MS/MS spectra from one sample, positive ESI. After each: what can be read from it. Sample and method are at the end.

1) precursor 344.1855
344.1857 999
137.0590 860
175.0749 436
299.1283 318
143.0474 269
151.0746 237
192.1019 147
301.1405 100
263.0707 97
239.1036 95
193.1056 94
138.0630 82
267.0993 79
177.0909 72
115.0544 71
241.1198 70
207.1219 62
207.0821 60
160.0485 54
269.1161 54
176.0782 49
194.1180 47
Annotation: Likely Tembetarine, COc1ccc(CC2c3cc(O)c(OC)cc3CC[N+]2(C)C)cc1O or a close isomer (C20H26NO4, [M]+). Likely class: Isoquinolines and derivatives. Elutes at 195 s.
Peak formulas, by exact mass: 344.1857 precursor; 301.1405 C18H21O4+ (loss of C2H5N); 299.1283 C18H19O4+ (loss of C2H7N); 269.1161 C17H17O3+ (loss of C3H9NO); 267.0993 C17H15O3+ (loss of C3H11NO); 241.1198 C16H17O2+; 194.1180 C11H16NO2+; 192.1019 C11H14NO2+; 177.0909 C11H13O2+; 175.0749 C11H11O2+; 151.0746 C9H11O2+; 137.0590 C8H9O2+; 115.0544 C9H7+
Possible structures for C20H26NO4 [M]+ (probability): COc1cc(CC2c3cc(O)c(OC)cc3CC[N+]2(C)C)ccc1O, p=6%; Tembetarine, COc1ccc(CC2c3cc(O)c(OC)cc3CC[N+]2(C)C)cc1O, p=5%; COc1ccc(CC2c3cc(OC)c(O)cc3CC[N+]2(C)C)cc1O, p=4%; other, p=85%

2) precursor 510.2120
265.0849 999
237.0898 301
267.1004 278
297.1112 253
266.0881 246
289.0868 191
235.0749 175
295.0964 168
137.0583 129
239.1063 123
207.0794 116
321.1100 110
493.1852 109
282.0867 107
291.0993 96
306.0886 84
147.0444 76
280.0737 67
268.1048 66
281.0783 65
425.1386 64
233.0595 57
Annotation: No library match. Formula candidates: C28H32NO8+ 0.48. Precursor loses NH3 to 493.1852. Elutes at 211 s.

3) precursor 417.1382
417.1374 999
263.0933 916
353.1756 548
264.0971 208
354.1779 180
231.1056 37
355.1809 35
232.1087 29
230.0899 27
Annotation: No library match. Formula candidates: C22H26ClN2O2S+ 0.15. Elutes at 226 s.

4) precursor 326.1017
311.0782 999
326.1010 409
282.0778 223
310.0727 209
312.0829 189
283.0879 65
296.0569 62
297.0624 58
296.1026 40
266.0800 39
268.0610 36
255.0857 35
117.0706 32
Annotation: Ion C18H16NO5+, likely [M+H]+ of C18H15NO5; structure open. Elutes at 228 s.
Peak formulas, by exact mass: 326.1010 precursor; 311.0782 C17H13NO5+•

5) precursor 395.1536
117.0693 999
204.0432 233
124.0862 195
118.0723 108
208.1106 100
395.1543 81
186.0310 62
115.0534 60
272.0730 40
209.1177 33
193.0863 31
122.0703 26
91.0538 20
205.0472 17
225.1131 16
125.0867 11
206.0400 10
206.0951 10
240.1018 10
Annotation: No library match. Formula: undetermined. Fragments with one fitting formula: 117.0693 C9H9+, 115.0534 C9H7+. Elutes at 369 s.

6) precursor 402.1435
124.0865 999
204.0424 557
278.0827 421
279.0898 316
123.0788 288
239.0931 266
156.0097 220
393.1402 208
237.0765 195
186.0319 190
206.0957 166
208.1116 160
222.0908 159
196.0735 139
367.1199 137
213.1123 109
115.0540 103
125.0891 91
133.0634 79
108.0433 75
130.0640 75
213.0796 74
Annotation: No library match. Formula candidates: C23H20N3O4+ 0.21. Fragments with one fitting formula: 115.0540 C9H7+. Elutes at 391 s.

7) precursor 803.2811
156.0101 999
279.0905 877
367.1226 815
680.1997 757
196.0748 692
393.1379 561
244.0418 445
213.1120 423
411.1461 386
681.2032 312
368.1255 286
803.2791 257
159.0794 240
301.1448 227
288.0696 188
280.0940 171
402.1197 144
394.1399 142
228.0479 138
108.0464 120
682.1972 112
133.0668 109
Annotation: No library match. Formula: undetermined. Elutes at 402 s.

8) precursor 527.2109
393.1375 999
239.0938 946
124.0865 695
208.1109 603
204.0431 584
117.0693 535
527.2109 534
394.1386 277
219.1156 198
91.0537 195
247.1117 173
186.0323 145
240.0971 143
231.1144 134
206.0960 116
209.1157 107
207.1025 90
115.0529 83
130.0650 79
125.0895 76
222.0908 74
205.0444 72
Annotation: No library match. Formula: undetermined. Fragments with one fitting formula: 130.0650 C9H8N+, 117.0693 C9H9+, 91.0537 C7H7+. Elutes at 414 s.

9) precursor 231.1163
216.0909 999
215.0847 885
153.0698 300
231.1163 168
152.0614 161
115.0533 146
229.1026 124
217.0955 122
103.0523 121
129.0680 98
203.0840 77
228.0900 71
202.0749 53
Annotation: Ion formula C18H15+; adduct and structure open. This ion alone may not settle the call. Elutes at 426 s.
Peak formulas, by exact mass: 231.1163 precursor; 215.0847 C17H11+ (loss of CH4); 203.0840 C16H11+ (loss of C2H4); 153.0698 C12H9+ (loss of C6H6); 152.0614 C12H8+•; 115.0533 C9H7+

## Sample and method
Source given for the study: food metagenome
MS platform: maXis
Preparation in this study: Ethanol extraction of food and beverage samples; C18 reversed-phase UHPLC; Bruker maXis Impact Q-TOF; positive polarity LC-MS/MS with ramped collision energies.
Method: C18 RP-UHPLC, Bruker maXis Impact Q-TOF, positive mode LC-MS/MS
Material: food and beverage
Extract: ethanol
Dataset: Global Foodomics dataset 3500
